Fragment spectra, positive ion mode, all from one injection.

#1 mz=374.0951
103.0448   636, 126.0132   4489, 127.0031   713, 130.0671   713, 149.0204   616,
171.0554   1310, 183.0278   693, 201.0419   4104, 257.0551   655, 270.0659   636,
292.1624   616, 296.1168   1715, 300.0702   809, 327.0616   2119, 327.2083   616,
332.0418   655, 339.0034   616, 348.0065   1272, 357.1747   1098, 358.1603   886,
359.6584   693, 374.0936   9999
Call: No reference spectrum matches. No confident formula. By mass alone: 127.0031 C5H3O4+. tR 2.5 min.

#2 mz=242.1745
81.0662   161, 86.0592   169, 88.0740   177, 96.0915   209, 119.0849   483 <C9H11+>,
135.0724   217, 137.0943   588, 138.1023   225, 152.1076   153, 154.1236   1321,
156.1062   193, 161.1072   161, 166.0582   185, 171.9899   145, 181.1467   209,
184.1330   177, 197.1234   161, 206.1554   1731, 224.1646   7231 <C13H22NO2+ (loss of H2O)>, 224.9292   145,
225.1764   660, 242.1744   9999 <C13H24NO3+ precursor>
Call: Best ion formula, uncertain: C13H24NO3+. A better scan would help confirm this. tR 2.6 min.

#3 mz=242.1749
88.0744   195, 95.0838   418, 96.0873   453, 110.1046   174, 119.0835   390,
137.0965   697 <C9H13O+>, 152.1120   216, 154.1222   697 <C9H16NO+ (loss of C4H8O2)>, 164.1428   174, 167.1226   174,
169.9306   188, 178.1627   174, 183.0338   202, 189.1311   237, 206.1553   975,
207.1599   411, 215.1315   216, 223.1826   279, 224.1639   7568 <C13H22NO2+ (loss of H2O)>, 225.1628   1603,
226.1649   188, 242.1745   9999 <C13H24NO3+ precursor>
Call: Best ion formula, uncertain: C13H24NO3+. A better scan would help confirm this. tR 2.6 min.

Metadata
Organism: Homo sapiens
Mass spectrometer: maXis
Study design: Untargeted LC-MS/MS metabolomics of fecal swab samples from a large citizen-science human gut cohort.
This injection: material: feces; extract: 90% ethanol, resuspended in 50% methanol; clinical group: unhealthy (not otherwise specified)
Project: AmericanGut3K dataset
